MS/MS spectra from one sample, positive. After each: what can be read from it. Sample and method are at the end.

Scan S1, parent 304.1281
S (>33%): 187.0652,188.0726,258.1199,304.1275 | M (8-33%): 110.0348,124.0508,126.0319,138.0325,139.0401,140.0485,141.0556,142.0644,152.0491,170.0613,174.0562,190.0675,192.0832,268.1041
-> By mass alone: 142.0644 C10H8N+, 110.0348 C4H4N3O+. Elutes at 23 s.

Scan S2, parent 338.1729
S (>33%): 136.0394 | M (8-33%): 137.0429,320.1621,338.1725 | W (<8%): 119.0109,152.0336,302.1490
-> Formula candidates: C16H24N3O5+ (90% of fragment height). Elutes at 157 s.

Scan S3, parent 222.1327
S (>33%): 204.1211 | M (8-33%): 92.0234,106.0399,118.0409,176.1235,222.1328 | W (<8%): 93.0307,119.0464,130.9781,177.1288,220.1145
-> Losses from the precursor: H2O to 204.1211. Elutes at 168 s.

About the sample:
Organism: Dacrymyces chrysospermus
Acquired on: impact HD
Study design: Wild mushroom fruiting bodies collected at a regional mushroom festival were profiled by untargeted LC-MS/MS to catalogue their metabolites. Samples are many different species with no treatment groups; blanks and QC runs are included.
Sample metadata: setting: wild collected, mushroom festival, rural; extract: methanol; material: mushroom fruiting body tissue
Study: Mount Pisgah Mushrooms 2019 Samples
Tags: Mushrooms, Mount Pisgah
